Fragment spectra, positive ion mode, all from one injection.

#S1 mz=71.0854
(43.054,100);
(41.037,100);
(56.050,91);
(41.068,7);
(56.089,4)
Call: Composition C5H11+; not identified further. May be an in-source fragment. Some main peaks are unassigned, so the spectrum may be mixed. Retention 21.4 min.

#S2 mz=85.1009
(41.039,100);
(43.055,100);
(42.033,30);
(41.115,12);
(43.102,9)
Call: Composition C6H13+; not identified further. Estimated probability 0.92. Retention 21.4 min.
Assigned peaks: 41.039 C3H5+ loss of C3H8 | 43.055 C3H7+ loss of C3H6

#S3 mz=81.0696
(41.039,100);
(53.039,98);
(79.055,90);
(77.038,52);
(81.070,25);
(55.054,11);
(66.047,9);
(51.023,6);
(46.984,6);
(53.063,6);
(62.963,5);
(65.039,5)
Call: Tentative composition C6H9+. Estimated probability 0.73. Retention 21.8 min.
Assigned peaks: 41.039 C3H5+ loss of C3H4 | 51.023 C4H3+ loss of C2H6 | 53.039 C4H5+ loss of C2H4 | 55.054 C4H7+ loss of C2H2 | 65.039 C5H5+ loss of CH4 | 81.070 C6H9+ precursor

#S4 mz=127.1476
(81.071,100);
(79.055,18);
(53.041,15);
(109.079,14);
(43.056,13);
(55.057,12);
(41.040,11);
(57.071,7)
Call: Tentative composition C9H19+. This spectrum alone may not be enough to confirm it. Some main peaks are unassigned, so the spectrum may be mixed. Retention 21.9 min.

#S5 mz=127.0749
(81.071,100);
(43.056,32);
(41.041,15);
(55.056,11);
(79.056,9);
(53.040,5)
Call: Tentative composition C7H11O2+. This spectrum alone may not be enough to confirm it. Retention 21.9 min.

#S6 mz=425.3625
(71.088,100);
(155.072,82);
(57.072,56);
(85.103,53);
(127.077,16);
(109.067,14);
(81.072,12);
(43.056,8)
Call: Tentative composition C26H49O4+. This spectrum alone may not be enough to confirm it. Some main peaks are unassigned, so the spectrum may be mixed. Retention 21.9 min.

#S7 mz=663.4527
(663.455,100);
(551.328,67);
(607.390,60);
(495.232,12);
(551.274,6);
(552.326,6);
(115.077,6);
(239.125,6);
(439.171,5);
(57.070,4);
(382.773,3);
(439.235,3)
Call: C42H64O4P+; most likely C42H63O4P as [M+H]+. No structure assigned. Estimated probability 0.89. Retention 22.1 min.
Assigned peaks: 57.070 C4H9+ | 551.328 C34H48O4P+ | 607.390 C38H56O4P+ loss of C4H8 | 663.455 C42H64O4P+ precursor
Candidates for C42H63O4P [M+H]+, with the chance of each: Tris(2,4-di-tert-butylphenyl)phosphate, CC(C)(C)c1ccc(OP(=O)(Oc2ccc(C(C)(C)C)cc2C(C)(C)C)Oc2ccc(C(C)(C)C)cc2C(C)(C)C)c(C(C)(C)C)c1: 43% | not listed: 57%

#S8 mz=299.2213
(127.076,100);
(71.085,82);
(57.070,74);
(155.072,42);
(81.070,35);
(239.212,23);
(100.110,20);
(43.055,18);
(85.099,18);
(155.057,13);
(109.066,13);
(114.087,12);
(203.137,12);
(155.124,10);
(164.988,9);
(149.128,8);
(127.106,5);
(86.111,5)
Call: Tentative composition C17H31O4+. This spectrum alone may not be enough to confirm it. Estimated probability 0.58. Retention 22.2 min.
Assigned peaks: 43.055 C3H7+ | 57.070 C4H9+ | 71.085 C5H11+ | 81.070 C6H9+ | 127.076 C7H11O2+

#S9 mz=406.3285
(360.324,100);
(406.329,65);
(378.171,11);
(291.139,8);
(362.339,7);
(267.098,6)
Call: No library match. Tentative formulas, best first: C25H44NO3+ (score 0.55, explains 39%). If right, neutral C25H43NO3, [M+H]+. Losses from the precursor: CH2O2 to 360.324. Retention 22.3 min.

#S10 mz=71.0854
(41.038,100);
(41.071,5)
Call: Composition C5H11+; not identified further. This scan alone may not settle the call. Estimated probability 0.98. Retention 22.6 min.
Assigned peaks: 41.038 C3H5+ loss of C2H6

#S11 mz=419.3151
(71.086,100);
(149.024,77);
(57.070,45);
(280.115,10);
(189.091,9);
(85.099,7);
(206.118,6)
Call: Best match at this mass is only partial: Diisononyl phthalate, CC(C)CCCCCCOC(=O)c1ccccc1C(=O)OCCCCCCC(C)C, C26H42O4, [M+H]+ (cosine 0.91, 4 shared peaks). Tentative formulas, best first: C26H43O4+ (score 0.67, explains 67%). If right, neutral C26H42O4, [M+H]+. If C26H43O4+: fragments: 189.091 C12H13O2+, 149.024 C8H5O3+, 71.086 C5H11+, 57.070 C4H9+. Retention 22.6 min.

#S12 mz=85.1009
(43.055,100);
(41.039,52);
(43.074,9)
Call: Composition C6H13+; not identified further. Another ion of the same compound would help confirm this. Retention 22.7 min.

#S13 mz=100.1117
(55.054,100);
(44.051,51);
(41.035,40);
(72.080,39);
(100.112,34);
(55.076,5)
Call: Tentative composition C6H14N+. This spectrum alone may not be enough to confirm it. Estimated probability 0.56. Retention 22.7 min.
Assigned peaks: 55.054 C4H7+ loss of C2H7N | 72.080 C4H10N+ loss of C2H4 | 100.112 C6H14N+ precursor

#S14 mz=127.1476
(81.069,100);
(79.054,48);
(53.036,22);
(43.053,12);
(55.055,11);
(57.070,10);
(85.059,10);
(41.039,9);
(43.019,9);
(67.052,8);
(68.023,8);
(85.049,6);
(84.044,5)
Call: Tentative composition C9H19+. This spectrum alone may not be enough to confirm it. Some main peaks are unassigned, so the spectrum may be mixed. Retention 23.1 min.

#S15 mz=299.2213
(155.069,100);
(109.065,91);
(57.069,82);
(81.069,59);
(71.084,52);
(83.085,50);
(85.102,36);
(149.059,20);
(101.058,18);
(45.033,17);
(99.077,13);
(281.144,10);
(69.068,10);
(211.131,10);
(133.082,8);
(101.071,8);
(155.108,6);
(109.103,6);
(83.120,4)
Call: C17H31O4+; most likely C17H30O4 as [M+H]+. No structure assigned. Estimated probability 0.94. Retention 23.2 min.
Assigned peaks: 45.033 C2H5O+ | 57.069 C4H9+ | 71.084 C5H11+ | 81.069 C6H9+ | 83.085 C6H11+ | 85.102 C6H13+ | 109.065 C7H9O+ | 149.059 C9H9O2+ | 155.108 C9H15O2+
Candidates for C17H30O4 [M+H]+, with the chance of each: 2-(7-methyloctoxycarbonyl)cyclohexane-1-carboxylic acid, CC(C)CCCCCCOC(=O)C1CCCCC1C(=O)O (in silico): 7% | Mono-isononyl-cyclohexane-1,2-dicarboxylate, CCCCC(C)CCCOC(=O)C1CCCCC1C(=O)O: 5% | not listed: 88%

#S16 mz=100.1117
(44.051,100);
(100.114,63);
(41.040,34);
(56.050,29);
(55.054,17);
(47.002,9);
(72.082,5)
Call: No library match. No formula scored well. Losses from the precursor: C2H7N to 55.054. Low-mass fragments fit 56.050 C3H6N+, 55.054 C4H7+. Retention 23.4 min.

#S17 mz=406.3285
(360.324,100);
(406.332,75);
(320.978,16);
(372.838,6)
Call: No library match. Tentative formulas, best first: C25H44NO3+ (score 0.55, explains 46%). If right, neutral C25H43NO3, [M+H]+. Losses from the precursor: CH2O2 to 360.324. Retention 23.4 min.

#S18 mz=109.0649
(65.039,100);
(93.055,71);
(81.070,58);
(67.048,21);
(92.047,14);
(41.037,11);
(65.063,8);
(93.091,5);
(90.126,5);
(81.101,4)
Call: C7H9O+; most likely C7H8O as [M+H]+. No structure assigned. Estimated probability 0.84. Retention 23.5 min.
Assigned peaks: 65.039 C5H5+ loss of C2H4O | 81.070 C6H9+ loss of CO
Candidates for C7H8O [M+H]+, with the chance of each: 3-ethynylpenta-1,4-dien-3-ol, C#CC(O)(C=C)C=C: 16% | not listed: 84%

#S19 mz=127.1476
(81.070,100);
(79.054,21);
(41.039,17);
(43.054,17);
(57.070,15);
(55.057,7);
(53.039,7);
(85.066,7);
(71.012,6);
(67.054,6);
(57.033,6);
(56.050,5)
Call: Composition C9H19+; not identified further. Some main peaks are unassigned, so the spectrum may be mixed. Retention 23.7 min.

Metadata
Organism: Homo sapiens
Acquired on: 6545 Q-TOF LC/MS
This injection: blank or medium control
Title: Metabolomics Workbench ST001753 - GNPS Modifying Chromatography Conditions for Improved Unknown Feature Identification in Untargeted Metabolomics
Tags: GNPS
MassIVE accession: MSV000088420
